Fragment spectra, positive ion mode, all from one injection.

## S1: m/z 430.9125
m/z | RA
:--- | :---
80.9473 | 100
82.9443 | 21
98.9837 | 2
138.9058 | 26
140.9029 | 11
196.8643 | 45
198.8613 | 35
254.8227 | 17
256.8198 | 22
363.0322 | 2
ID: Likely inorganic or metal-containing ion. Observed at 35 s.

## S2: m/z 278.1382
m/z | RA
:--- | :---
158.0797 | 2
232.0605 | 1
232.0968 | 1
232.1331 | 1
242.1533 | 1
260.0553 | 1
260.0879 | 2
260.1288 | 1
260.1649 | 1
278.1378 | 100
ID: Likely formula C15H19NO4 ([M+H]+, ion C15H20NO4+). Observed at 73 s.

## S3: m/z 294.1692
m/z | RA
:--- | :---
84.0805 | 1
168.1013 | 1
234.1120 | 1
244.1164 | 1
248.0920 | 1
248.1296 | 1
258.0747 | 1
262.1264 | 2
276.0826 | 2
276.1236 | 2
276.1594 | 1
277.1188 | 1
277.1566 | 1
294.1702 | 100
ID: Likely metal adduct ion. A better scan would help confirm this. Observed at 77 s.

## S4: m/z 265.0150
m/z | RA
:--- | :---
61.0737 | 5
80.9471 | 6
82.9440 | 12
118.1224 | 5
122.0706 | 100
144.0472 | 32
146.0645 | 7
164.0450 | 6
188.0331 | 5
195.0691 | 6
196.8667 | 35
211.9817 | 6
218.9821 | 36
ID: Likely inorganic or metal-containing ion. A better scan would help confirm this. Observed at 34 s.

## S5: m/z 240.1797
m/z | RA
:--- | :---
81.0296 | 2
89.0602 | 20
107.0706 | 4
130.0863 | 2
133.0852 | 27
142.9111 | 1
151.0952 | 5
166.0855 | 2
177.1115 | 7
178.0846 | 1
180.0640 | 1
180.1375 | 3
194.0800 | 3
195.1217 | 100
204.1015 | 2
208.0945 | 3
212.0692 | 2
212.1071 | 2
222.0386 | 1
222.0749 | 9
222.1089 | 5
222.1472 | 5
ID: Likely formula C10H22O5 ([M+NH4]+, ion C10H26NO5+). Class: Organooxygen compounds. A better scan would help confirm this. Observed at 94 s.
Possible structures for C10H22O5 [M+NH4]+ (probability): 3,6,9,12-Tetraoxatetradecan-1-ol, CCOCCOCCOCCOCCO 35% | something else 65%
Peak assignments: 195.1217 C8H19O5+ | 177.1115 C8H17O4+ | 151.0952 C6H15O4+ | 89.0602 C4H9O2+

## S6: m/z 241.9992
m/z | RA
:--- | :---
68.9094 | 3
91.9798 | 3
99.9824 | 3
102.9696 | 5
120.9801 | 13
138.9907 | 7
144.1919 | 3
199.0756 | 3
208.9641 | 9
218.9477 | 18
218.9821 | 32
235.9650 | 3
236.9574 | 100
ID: Likely inorganic or metal-containing ion. Observed at 33 s.

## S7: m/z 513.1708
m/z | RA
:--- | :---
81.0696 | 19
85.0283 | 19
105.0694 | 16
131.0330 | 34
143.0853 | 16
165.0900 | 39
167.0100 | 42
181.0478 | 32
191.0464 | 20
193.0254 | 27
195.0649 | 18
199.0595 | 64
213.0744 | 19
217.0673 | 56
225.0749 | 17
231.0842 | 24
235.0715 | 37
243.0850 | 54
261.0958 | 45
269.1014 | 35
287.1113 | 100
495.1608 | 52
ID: Precursor loses H2O to 495.1608. Ranked ion formulas (unconfirmed): C25H30NaO10+, score 0.83. Top candidate: [M+Na]+ of C25H30O10. Under C25H30NaO10+: main product ions: 495.1608 C25H28NaO9+, 287.1113 C13H19O7+, 269.1014 C13H17O6+, 261.0958 C11H17O7+, 243.0850 C11H15O6+, 235.0715 C14H12NaO2+, 231.0842 C10H15O6+, 225.0749 C11H13O5+, 217.0673 C7H14NaO6+, 213.0744 C10H13O5+, 199.0595 C9H11O5+, 195.0649 C10H11O4+, 193.0254 C11H6NaO2+, 191.0464 C12H8NaO+, 181.0478 C9H9O4+, 165.0900 C10H13O2+, 143.0853 C11H11+, 131.0330 C5H7O4+, 105.0694 C8H9+, 85.0283 C4H5O2+, 81.0696 C6H9+. Observed at 93 s.

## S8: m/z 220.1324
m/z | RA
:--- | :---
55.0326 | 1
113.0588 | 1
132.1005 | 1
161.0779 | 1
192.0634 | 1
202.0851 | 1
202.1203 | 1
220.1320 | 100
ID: Composition C13H18NO2+; not identified further. A better scan would help confirm this. Observed at 91 s.

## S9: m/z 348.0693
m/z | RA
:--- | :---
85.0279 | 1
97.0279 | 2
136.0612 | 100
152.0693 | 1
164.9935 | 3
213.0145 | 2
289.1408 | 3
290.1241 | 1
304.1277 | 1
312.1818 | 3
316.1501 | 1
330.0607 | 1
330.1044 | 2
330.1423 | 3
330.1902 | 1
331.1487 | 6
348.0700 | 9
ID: Likely adenosine 5'-monophosphate, Nc1ncnc2c1ncn2C1OC(COP(=O)(O)O)C(O)C1O (C10H14N5O7P, [M+H]+). Class: Purine nucleotides. Observed at 52 s.
Possible structures for C10H14N5O7P [M+H]+ (probability): adenosine 5'-monophosphate, Nc1ncnc2c1ncn2C1OC(COP(=O)(O)O)C(O)C1O 77% | 2'-Adenylic acid, Nc1ncnc2c1ncn2C1OC(CO)C(O)C1OP(=O)(O)O 5% | 3'-AMP, Nc1ncnc2c1ncn2C1OC(CO)C(OP(=O)(O)O)C1O 4% | 7-(5-O-phosphono-ribofuranosyl)-7H-purin-2-amine, N=c1nc2ncn(C3OC(COP(=O)(O)O)C(O)C3O)c2c[nH]1 3% | something else 11%
Peak assignments: 348.0700 precursor | 136.0612 C5H6N5+ protonated adenine

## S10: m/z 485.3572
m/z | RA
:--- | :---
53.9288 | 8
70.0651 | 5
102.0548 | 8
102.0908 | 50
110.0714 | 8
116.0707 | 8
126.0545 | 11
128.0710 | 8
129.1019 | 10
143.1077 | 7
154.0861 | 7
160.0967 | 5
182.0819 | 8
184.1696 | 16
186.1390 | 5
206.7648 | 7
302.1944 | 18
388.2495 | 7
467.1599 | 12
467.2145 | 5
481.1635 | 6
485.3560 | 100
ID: [M+H]+ of C26H48N2O6; best candidate, uncertain: CC1(C)CC(OC(=O)CCC(=O)OC2CC(C)(C)N(CCO)C(C)(C)C2)CC(C)(C)N1CCO. A better scan would help confirm this. Observed at 40 s.
Possible structures for C26H48N2O6 [M+H]+ (probability): CC1(C)CC(OC(=O)CCC(=O)OC2CC(C)(C)N(CCO)C(C)(C)C2)CC(C)(C)N1CCO 66% | CCON1C(C)(C)CC(OC(=O)CCC(=O)OC2CC(C)(C)N(OCC)C(C)(C)C2)CC1(C)C 4% | something else 30%
Peak assignments: 485.3560 precursor | 302.1944 C15H28NO5+ | 186.1390 C14H18+• | 182.0819 C12H10N2+• | 160.0967 C7H14NO3+ | 154.0861 C8H12NO2+ | 129.1019 C6H13N2O+ | 126.0545 C6H8NO2+ | 116.0707 C5H10NO2+ | 102.0908 C5H12NO+ | 102.0548 C4H8NO2+ | 70.0651 C4H8N+

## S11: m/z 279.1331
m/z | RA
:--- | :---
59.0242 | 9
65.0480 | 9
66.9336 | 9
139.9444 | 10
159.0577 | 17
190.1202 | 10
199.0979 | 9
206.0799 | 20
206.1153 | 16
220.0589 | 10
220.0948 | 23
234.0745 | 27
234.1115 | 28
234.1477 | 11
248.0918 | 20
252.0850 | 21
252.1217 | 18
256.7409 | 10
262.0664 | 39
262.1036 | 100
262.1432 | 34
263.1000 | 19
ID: Precursor loses HCN to 252.1217, CH3NO to 234.1115, C2H7N to 234.0745, C3H9N to 220.0589. Observed at 91 s.

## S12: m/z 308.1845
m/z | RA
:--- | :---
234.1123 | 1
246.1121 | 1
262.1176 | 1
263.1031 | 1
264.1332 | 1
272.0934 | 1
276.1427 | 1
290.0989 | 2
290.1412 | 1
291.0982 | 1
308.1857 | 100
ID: Best ion formula, uncertain: C17H26NO4+. A better scan would help confirm this. Observed at 68 s.

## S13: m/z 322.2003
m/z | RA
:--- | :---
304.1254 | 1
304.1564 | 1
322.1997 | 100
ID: Best ion formula, uncertain: C18H28NO4+. A better scan would help confirm this. Observed at 41 s.

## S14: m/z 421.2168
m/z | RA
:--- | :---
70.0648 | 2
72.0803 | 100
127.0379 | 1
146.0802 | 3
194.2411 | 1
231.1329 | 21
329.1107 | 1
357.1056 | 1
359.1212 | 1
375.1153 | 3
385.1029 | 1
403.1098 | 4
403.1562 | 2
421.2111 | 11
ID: Ranked ion formulas (unconfirmed): C18H33N2O9+, score 0.54. Under C18H33N2O9+: peaks explained: 231.1329 C10H19N2O4+, 72.0803 C4H10N+. Observed at 61 s.

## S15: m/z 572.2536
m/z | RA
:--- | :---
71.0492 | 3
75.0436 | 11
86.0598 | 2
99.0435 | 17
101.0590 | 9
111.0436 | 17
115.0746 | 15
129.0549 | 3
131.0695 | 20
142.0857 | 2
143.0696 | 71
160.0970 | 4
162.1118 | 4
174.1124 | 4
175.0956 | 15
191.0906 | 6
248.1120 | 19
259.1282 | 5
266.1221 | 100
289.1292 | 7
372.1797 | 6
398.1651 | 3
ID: Best ion formula, uncertain: C23H42NO15+. Observed at 57 s.
Peak assignments: 266.1221 C10H20NO7+ | 248.1120 C10H18NO6+ | 191.0906 C8H15O5+ | 175.0956 C8H15O4+ | 162.1118 C7H16NO3+ | 143.0696 C7H11O3+ | 131.0695 C6H11O3+ | 115.0746 C6H11O2+ | 111.0436 C6H7O2+ | 101.0590 C5H9O2+ | 99.0435 C5H7O2+ | 75.0436 C3H7O2+

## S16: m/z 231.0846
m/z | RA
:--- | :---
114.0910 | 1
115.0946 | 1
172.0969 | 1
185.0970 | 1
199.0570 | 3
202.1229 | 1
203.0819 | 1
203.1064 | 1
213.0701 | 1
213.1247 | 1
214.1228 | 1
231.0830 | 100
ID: Precursor loses CH4O to 199.0570. Observed at 56 s.

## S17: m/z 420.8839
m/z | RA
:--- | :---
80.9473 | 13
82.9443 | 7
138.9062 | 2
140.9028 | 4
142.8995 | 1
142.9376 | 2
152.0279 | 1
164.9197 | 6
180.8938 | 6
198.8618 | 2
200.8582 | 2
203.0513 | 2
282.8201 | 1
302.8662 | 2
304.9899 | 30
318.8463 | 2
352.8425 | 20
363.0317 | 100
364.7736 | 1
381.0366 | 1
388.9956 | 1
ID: Likely inorganic or metal-containing ion. Observed at 36 s.

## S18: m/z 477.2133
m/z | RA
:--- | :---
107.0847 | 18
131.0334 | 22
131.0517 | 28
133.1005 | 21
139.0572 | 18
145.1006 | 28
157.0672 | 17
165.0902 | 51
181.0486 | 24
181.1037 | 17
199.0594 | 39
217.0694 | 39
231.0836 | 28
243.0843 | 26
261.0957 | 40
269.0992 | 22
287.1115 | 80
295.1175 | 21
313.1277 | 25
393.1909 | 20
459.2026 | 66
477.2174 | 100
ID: Precursor loses H2O to 459.2026. By mass alone: 145.1006 C11H13+, 133.1005 C10H13+, 131.0334 C5H7O4+, 107.0847 C8H11+. Observed at 55 s.

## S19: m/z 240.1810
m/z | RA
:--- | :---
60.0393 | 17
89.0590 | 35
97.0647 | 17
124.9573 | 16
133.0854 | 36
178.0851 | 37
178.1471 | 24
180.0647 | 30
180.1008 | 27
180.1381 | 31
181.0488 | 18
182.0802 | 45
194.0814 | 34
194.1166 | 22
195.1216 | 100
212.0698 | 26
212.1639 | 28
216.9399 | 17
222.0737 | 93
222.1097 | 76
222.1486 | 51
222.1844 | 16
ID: Unknown. Observed at 58 s.

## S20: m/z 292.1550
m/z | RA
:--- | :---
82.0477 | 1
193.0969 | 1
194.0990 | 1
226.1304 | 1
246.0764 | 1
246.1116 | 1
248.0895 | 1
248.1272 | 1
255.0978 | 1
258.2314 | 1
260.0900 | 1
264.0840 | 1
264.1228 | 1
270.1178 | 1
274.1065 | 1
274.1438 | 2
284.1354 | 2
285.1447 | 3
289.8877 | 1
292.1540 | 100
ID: Precursor loses H2O to 274.1438, C2H4 to 264.1228. Observed at 70 s.

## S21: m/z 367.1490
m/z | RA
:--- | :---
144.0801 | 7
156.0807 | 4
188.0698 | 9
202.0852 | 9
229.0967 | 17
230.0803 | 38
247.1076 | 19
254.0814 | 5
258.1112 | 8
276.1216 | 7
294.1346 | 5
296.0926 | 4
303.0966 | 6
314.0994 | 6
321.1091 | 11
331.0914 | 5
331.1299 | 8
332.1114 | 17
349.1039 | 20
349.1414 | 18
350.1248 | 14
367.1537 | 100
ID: Precursor loses H2O + NH3 to 332.1114. By mass alone: 144.0801 C10H10N+. Observed at 84 s.

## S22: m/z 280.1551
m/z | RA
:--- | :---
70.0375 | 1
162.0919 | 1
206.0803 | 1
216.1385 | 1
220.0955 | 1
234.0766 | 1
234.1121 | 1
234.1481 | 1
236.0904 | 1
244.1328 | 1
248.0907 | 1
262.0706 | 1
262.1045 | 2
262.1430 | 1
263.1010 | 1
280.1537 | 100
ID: Precursor loses H2O to 262.1430, 2 H2O to 244.1328, C2H6O to 234.1121, CH2O2 + H2O to 216.1385. Observed at 80 s.

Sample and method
Mass spectrometer: Q Exactive
Run type: standard
Title: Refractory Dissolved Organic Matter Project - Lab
